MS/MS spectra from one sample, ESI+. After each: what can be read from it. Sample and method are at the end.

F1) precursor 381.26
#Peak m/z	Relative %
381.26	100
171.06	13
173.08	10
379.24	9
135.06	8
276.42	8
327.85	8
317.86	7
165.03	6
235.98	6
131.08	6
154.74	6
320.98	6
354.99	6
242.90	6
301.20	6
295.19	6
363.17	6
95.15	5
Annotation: Best ion formula, uncertain: C20H38NaO5+. This spectrum alone may not be enough to confirm it. Observed at 4.6 min.

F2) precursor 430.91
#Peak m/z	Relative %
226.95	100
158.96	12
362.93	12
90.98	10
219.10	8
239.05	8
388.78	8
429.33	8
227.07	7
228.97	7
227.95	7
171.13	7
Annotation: Likely inorganic or metal-containing ion. A better scan would help confirm this. Observed at 10.1 min.

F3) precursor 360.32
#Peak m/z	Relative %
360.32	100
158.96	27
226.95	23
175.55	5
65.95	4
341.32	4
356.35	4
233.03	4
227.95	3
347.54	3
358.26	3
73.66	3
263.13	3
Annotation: Best ion formula, uncertain: C22H43NNaO+. This ion alone may not settle the call. Observed at 10.5 min.

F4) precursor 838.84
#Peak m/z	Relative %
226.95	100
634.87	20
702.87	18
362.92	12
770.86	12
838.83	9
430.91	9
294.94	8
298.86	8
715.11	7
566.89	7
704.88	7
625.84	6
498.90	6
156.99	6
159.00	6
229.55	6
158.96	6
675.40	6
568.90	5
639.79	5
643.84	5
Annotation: Probably not a sample metabolite as such: salt cluster ion, C12H8O20F6Na11+. A better scan would help confirm this. Observed at 10.5 min.

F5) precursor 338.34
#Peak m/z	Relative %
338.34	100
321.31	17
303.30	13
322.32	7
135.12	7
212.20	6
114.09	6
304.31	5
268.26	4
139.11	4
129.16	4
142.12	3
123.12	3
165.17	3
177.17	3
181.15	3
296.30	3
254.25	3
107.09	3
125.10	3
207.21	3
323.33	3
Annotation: A weak lead: FA 22:1 amide, C22H43NO, [M+H]+. A better scan would help confirm this. Observed at 10.5 min.

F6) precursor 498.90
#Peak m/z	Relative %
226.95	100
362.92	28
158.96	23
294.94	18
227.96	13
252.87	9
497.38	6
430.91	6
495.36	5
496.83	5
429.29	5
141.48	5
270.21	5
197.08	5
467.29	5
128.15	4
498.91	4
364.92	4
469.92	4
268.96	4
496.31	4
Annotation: Likely inorganic or metal-containing ion. A better scan would help confirm this. Observed at 10.9 min.

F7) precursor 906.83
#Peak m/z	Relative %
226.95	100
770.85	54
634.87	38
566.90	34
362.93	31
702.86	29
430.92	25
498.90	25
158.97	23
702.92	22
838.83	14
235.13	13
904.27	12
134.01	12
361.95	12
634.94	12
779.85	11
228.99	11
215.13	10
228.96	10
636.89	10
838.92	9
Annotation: Probably not a sample metabolite as such: salt cluster ion, C13H13O26Na14+. A better scan would help confirm this. Observed at 11.5 min.

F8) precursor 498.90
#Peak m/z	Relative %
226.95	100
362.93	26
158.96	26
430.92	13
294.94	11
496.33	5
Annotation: Likely inorganic or metal-containing ion. A better scan would help confirm this. Observed at 12.5 min.

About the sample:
Mass spectrometer: maXis
Preparation in this study: Compounds in DMSO at 10 mM, pooled from plate wells, analysed by LC-MS/MS on a maXis qTOF.
Run type: standard
Extract: DMSO
Material: pooled drug library compounds in DMSO
Source collection: NIH clinical collection plate
Data set: FDA(Selleckchemicals) NIHcollectionIandII
MassIVE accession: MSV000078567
